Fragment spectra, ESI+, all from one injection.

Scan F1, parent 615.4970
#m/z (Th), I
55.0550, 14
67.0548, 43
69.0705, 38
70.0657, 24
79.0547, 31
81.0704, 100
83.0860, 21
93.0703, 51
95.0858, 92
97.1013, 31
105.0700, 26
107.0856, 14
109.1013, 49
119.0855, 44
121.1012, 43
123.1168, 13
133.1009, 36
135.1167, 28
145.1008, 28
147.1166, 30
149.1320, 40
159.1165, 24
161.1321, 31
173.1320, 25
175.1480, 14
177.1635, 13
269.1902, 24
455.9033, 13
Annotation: Low-mass fragments fit 173.1320 C13H17+, 161.1321 C12H17+, 159.1165 C12H15+, 149.1320 C11H17+, 147.1166 C11H15+, 145.1008 C11H13+, 135.1167 C10H15+, 133.1009 C10H13+, 123.1168 C9H15+, 121.1012 C9H13+, 119.0855 C9H11+, 109.1013 C8H13+, 107.0856 C8H11+, 105.0700 C8H9+, 97.1013 C7H13+, 95.0858 C7H11+, 93.0703 C7H9+. Formula: undetermined. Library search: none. Eluted at 4134 s.

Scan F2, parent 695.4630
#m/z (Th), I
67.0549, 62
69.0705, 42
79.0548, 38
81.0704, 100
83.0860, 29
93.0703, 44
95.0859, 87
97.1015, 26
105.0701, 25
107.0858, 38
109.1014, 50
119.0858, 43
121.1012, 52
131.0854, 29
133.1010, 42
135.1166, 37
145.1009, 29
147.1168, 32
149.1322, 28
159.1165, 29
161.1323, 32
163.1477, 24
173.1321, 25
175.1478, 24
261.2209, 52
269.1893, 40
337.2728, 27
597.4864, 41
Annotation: Low-mass fragments fit 173.1321 C13H17+, 163.1477 C12H19+, 161.1323 C12H17+, 159.1165 C12H15+, 149.1322 C11H17+, 147.1168 C11H15+, 145.1009 C11H13+, 135.1166 C10H15+, 133.1010 C10H13+, 131.0854 C10H11+, 121.1012 C9H13+, 119.0858 C9H11+, 109.1014 C8H13+, 107.0858 C8H11+, 105.0701 C8H9+, 97.1015 C7H13+. Formula: undetermined. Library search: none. Eluted at 4135 s.

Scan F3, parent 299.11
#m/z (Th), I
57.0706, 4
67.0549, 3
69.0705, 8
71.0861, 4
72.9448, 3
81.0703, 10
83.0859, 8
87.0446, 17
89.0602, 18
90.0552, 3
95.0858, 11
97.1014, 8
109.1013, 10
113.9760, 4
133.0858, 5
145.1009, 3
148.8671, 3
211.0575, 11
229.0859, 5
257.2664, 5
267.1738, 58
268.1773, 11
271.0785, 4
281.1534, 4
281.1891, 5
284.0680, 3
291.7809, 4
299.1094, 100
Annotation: Low-mass fragments fit 145.1009 C11H13+, 133.0858 C6H13O3+, 109.1013 C8H13+, 97.1014 C7H13+, 95.0858 C7H11+. Formula: undetermined. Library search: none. Eluted at 4135 s.

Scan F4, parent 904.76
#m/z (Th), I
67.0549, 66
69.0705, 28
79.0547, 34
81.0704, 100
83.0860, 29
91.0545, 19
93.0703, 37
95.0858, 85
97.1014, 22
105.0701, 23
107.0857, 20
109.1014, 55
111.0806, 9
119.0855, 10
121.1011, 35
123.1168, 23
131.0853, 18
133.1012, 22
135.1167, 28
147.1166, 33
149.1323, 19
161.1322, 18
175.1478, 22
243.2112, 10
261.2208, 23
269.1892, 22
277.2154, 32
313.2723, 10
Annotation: Low-mass fragments fit 161.1322 C12H17+, 149.1323 C11H17+, 147.1166 C11H15+, 135.1167 C10H15+, 133.1012 C10H13+, 131.0853 C10H11+, 123.1168 C9H15+, 121.1011 C9H13+, 119.0855 C9H11+, 111.0806 C7H11O+, 109.1014 C8H13+, 107.0857 C8H11+, 105.0701 C8H9+, 97.1014 C7H13+, 95.0858 C7H11+, 91.0545 C7H7+. Often a marker: 91.0545 (benzyl or tropylium); isomers are possible. Formula: undetermined. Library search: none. Eluted at 4136 s.

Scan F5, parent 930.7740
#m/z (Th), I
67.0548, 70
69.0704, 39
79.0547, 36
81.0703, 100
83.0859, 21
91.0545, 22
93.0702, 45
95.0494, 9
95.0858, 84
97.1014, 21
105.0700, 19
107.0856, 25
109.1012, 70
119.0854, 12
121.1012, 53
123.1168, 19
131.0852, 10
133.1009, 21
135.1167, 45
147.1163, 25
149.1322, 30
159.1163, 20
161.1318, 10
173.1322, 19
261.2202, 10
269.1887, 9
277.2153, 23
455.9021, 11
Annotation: Tentative composition C57H102NO8+. What was isolated is the M+2 isotope of that ion. Eluted at 4136 s.

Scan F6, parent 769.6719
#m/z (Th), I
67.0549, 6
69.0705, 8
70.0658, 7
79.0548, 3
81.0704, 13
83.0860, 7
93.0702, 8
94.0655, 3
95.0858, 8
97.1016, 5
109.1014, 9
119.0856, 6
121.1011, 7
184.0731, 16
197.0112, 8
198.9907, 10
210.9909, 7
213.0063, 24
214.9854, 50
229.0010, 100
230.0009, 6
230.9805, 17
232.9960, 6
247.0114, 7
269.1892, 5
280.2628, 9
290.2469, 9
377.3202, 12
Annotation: Low-mass fragments fit 121.1011 C9H13+, 119.0856 C9H11+, 109.1014 C8H13+, 95.0858 C7H11+, 93.0702 C7H9+. Formula: undetermined. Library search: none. Eluted at 4137 s.

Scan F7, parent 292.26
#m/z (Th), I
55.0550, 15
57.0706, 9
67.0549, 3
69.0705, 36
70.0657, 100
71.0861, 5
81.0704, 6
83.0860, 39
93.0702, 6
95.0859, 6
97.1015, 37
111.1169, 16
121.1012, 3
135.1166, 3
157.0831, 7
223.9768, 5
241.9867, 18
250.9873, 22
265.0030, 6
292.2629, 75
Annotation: Low-mass fragments fit 111.1169 C8H15+, 97.1015 C7H13+. Formula: undetermined. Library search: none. Eluted at 4138 s.

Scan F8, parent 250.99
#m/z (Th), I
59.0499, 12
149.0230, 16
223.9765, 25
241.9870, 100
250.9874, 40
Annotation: Reads as inorganic or metal-containing ion. Eluted at 4143 s.

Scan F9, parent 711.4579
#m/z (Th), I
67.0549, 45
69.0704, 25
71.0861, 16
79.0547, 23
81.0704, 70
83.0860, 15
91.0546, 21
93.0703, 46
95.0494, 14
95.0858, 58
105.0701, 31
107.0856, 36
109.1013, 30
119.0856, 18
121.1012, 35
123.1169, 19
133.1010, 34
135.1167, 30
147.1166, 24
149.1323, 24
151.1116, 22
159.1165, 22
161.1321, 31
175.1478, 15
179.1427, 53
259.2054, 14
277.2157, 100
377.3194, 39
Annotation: Low-mass fragments fit 161.1321 C12H17+, 159.1165 C12H15+, 151.1116 C10H15O+, 149.1323 C11H17+, 147.1166 C11H15+, 135.1167 C10H15+, 133.1010 C10H13+, 123.1169 C9H15+, 121.1012 C9H13+, 119.0856 C9H11+, 109.1013 C8H13+, 107.0856 C8H11+, 105.0701 C8H9+, 95.0858 C7H11+, 95.0494 C6H7O+, 91.0546 C7H7+. Often a marker: 91.0546 (benzyl or tropylium); isomers are possible. Formula: undetermined. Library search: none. Eluted at 4146 s.

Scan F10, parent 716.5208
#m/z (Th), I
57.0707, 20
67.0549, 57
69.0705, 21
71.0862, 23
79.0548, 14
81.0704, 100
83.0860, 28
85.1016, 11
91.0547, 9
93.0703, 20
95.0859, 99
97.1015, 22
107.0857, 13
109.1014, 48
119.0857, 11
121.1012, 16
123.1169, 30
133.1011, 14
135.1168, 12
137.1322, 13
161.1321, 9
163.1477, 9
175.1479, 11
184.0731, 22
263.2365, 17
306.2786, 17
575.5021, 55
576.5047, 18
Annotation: Low-mass fragments fit 163.1477 C12H19+, 161.1321 C12H17+, 137.1322 C10H17+, 135.1168 C10H15+, 133.1011 C10H13+, 123.1169 C9H15+, 121.1012 C9H13+, 119.0857 C9H11+, 109.1014 C8H13+, 107.0857 C8H11+, 97.1015 C7H13+. Formula: undetermined. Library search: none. Eluted at 4147 s.

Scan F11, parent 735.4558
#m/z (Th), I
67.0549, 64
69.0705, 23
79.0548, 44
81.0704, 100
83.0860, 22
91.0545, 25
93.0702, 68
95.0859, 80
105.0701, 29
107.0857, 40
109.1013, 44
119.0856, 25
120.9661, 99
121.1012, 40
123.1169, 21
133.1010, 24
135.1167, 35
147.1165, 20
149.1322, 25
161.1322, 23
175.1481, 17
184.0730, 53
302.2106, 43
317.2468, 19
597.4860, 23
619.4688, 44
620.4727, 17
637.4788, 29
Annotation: Low-mass fragments fit 161.1322 C12H17+, 149.1322 C11H17+, 147.1165 C11H15+, 135.1167 C10H15+, 133.1010 C10H13+, 123.1169 C9H15+, 121.1012 C9H13+, 119.0856 C9H11+, 109.1013 C8H13+, 107.0857 C8H11+, 105.0701 C8H9+, 95.0859 C7H11+, 93.0702 C7H9+, 91.0545 C7H7+. Often a marker: 91.0545 (benzyl or tropylium); isomers are possible. Formula: undetermined. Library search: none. Eluted at 4148 s.

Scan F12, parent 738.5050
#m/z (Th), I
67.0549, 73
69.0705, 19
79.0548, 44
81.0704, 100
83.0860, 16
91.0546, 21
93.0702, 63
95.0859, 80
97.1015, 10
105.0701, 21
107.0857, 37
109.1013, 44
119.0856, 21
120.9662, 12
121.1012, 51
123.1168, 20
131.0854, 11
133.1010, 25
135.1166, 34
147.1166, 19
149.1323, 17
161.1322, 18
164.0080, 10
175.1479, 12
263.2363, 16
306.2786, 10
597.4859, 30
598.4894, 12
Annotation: Low-mass fragments fit 161.1322 C12H17+, 149.1323 C11H17+, 147.1166 C11H15+, 135.1166 C10H15+, 133.1010 C10H13+, 131.0854 C10H11+, 123.1168 C9H15+, 121.1012 C9H13+, 119.0856 C9H11+, 109.1013 C8H13+, 107.0857 C8H11+, 105.0701 C8H9+, 97.1015 C7H13+, 95.0859 C7H11+, 93.0702 C7H9+. Formula: undetermined. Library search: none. Eluted at 4149 s.

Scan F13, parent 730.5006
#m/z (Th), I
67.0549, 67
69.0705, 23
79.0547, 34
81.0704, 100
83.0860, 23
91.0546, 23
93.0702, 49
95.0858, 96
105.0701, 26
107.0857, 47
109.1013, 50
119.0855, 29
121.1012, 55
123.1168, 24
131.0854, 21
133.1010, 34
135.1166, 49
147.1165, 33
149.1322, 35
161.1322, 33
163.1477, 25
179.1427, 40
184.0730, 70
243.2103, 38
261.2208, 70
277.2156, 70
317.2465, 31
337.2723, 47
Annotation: Low-mass fragments fit 163.1477 C12H19+, 161.1322 C12H17+, 149.1322 C11H17+, 147.1165 C11H15+, 135.1166 C10H15+, 133.1010 C10H13+, 131.0854 C10H11+, 123.1168 C9H15+, 121.1012 C9H13+, 119.0855 C9H11+, 109.1013 C8H13+, 107.0857 C8H11+, 105.0701 C8H9+, 95.0858 C7H11+, 93.0702 C7H9+, 91.0546 C7H7+. Often a marker: 91.0546 (benzyl or tropylium); isomers are possible. Formula: undetermined. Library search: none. Eluted at 4151 s.

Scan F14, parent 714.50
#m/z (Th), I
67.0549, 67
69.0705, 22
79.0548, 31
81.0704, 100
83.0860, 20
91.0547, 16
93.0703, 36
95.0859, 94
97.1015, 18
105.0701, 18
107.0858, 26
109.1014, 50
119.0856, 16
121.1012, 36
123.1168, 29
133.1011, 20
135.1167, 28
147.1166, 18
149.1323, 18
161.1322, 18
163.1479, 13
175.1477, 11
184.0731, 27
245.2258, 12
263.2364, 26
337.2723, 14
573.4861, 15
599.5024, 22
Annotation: Low-mass fragments fit 163.1479 C12H19+, 161.1322 C12H17+, 149.1323 C11H17+, 147.1166 C11H15+, 135.1167 C10H15+, 133.1011 C10H13+, 123.1168 C9H15+, 121.1012 C9H13+, 119.0856 C9H11+, 109.1014 C8H13+, 107.0858 C8H11+, 105.0701 C8H9+, 97.1015 C7H13+, 95.0859 C7H11+, 93.0703 C7H9+. Formula: undetermined. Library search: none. Eluted at 4152 s.

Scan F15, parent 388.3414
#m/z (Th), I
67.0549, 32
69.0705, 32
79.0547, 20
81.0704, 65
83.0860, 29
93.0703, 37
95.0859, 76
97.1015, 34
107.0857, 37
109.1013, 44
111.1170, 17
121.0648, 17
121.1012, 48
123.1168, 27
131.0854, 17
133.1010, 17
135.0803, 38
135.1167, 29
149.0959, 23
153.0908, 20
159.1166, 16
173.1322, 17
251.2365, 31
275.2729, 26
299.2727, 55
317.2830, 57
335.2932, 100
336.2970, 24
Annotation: Low-mass fragments fit 173.1322 C13H17+, 159.1166 C12H15+, 153.0908 C9H13O2+, 149.0959 C10H13O+, 135.1167 C10H15+, 135.0803 C9H11O+, 133.1010 C10H13+, 131.0854 C10H11+, 123.1168 C9H15+, 121.1012 C9H13+, 121.0648 C8H9O+, 111.1170 C8H15+, 109.1013 C8H13+, 107.0857 C8H11+, 97.1015 C7H13+, 95.0859 C7H11+, 93.0703 C7H9+. Formula: undetermined. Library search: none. Eluted at 4152 s.

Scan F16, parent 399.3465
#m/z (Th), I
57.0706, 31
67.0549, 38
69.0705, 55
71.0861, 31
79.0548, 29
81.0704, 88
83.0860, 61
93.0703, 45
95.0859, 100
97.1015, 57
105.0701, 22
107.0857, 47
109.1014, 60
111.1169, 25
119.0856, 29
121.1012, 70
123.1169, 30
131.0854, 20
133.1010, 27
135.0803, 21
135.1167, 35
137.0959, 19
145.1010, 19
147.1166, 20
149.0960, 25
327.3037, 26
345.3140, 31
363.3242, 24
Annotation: Low-mass fragments fit 149.0960 C10H13O+, 147.1166 C11H15+, 145.1010 C11H13+, 137.0959 C9H13O+, 135.1167 C10H15+, 135.0803 C9H11O+, 133.1010 C10H13+, 131.0854 C10H11+, 123.1169 C9H15+, 121.1012 C9H13+, 119.0856 C9H11+, 111.1169 C8H15+, 109.1014 C8H13+, 107.0857 C8H11+, 105.0701 C8H9+, 97.1015 C7H13+, 95.0859 C7H11+. Formula: undetermined. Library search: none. Eluted at 4153 s.

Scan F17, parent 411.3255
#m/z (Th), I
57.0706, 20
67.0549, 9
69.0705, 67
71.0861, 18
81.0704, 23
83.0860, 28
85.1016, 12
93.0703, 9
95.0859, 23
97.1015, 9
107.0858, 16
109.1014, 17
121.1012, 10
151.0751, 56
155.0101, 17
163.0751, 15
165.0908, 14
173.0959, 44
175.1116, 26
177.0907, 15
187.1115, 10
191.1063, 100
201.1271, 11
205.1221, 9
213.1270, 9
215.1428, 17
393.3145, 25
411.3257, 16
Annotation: Low-mass fragments fit 165.0908 C10H13O2+, 151.0751 C9H11O2+, 121.1012 C9H13+, 109.1014 C8H13+, 107.0858 C8H11+, 97.1015 C7H13+, 95.0859 C7H11+. Formula: undetermined. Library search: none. Eluted at 4153 s.

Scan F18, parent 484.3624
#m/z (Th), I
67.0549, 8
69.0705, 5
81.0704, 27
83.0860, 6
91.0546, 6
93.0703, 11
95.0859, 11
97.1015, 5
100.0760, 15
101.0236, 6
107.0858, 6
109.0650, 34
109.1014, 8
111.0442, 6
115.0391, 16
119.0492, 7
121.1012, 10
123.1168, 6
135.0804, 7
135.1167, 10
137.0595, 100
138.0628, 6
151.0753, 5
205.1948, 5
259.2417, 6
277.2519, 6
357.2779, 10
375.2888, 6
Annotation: Low-mass fragments fit 151.0753 C9H11O2+, 137.0595 C8H9O2+, 135.1167 C10H15+, 135.0804 C9H11O+, 123.1168 C9H15+, 121.1012 C9H13+, 115.0391 C5H7O3+, 111.0442 C6H7O2+, 109.1014 C8H13+, 109.0650 C7H9O+, 107.0858 C8H11+, 101.0236 C4H5O3+, 100.0760 C5H10NO+, 95.0859 C7H11+. Formula: undetermined. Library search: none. Eluted at 4153 s.

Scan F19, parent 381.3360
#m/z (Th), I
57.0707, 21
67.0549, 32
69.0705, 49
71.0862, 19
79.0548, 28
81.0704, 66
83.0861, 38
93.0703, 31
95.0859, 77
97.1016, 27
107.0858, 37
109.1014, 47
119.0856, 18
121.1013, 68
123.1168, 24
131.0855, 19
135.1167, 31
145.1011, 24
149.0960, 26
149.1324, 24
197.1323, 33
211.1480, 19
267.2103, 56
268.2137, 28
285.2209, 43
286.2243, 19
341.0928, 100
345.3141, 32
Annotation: Low-mass fragments fit 149.1324 C11H17+, 149.0960 C10H13O+, 145.1011 C11H13+, 135.1167 C10H15+, 131.0855 C10H11+, 123.1168 C9H15+, 121.1013 C9H13+, 119.0856 C9H11+, 109.1014 C8H13+, 107.0858 C8H11+. Formula: undetermined. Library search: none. Eluted at 4154 s.

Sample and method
Species: Aspergillus wentii
Mass spectrometer: Q Exactive
Data set: FAC-MS A terreus
